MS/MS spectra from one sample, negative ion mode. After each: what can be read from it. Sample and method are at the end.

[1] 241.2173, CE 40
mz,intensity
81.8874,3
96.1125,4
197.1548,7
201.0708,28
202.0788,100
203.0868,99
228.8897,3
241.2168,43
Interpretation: Composition C15H29O2-; not identified further. Much of the strong signal is not assigned to this ion. The spectrum may be mixed. Retention 9.3 min.

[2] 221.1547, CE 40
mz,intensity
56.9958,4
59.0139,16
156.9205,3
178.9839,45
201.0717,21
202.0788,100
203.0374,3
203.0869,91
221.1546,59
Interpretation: Ion formula probably C14H21O2-. Much of the strong signal is not assigned to this ion. The spectrum may be mixed. Retention 9.3 min.

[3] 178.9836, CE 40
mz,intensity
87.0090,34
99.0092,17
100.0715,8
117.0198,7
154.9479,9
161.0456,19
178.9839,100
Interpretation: No confident formula. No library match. The spectrum may be mixed. Retention 9.3 min.

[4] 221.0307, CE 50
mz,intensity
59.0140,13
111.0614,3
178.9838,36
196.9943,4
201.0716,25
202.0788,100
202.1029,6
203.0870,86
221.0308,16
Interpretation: Neutral losses: C3H6 to 178.9838. Fragments with one fitting formula: 59.0140 C2H3O2-. No confident formula. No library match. The spectrum may be mixed. Retention 9.3 min.

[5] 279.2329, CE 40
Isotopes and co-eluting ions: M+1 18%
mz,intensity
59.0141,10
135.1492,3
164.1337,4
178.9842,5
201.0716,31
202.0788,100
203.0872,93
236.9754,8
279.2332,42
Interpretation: Ion formula probably C18H31O2-. Much of the strong signal is not assigned to this ion. Retention 9.3 min.

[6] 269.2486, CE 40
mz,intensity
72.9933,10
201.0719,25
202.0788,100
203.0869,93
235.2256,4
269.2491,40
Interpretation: Ion formula probably C17H33O2-. Much of the strong signal is not assigned to this ion. The spectrum may be mixed. Retention 9.3 min.

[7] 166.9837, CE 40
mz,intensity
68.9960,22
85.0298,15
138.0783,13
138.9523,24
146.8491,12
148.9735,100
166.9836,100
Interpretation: Neutral losses: H2O to 148.9735. Ranked ion formulas (unconfirmed): C4H7O3S2- (45% of fragment height). Top candidate: [M-H]- of C4H8O3S2. If C4H7O3S2-: main product ions: 148.9735 C4H5O2S2-, 138.9523 C2H3O3S2-, 85.0298 C4H5O2-. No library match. The spectrum may be mixed. Retention 9.3 min.

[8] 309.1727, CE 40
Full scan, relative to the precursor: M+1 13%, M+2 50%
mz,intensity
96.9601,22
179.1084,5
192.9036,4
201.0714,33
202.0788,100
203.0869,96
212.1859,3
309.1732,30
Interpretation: Ranked ion formulas (unconfirmed): C18H21N4O- (71% of fragment height). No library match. Retention 9.3 min.

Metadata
MS platform: Thermo Orbitrap Exploris 120
This injection: run type: pooled QC; chromatography: HILIC; Premier ZHILIC column (2.1 × 100 mm, 1.7 μm); material: Colon
Data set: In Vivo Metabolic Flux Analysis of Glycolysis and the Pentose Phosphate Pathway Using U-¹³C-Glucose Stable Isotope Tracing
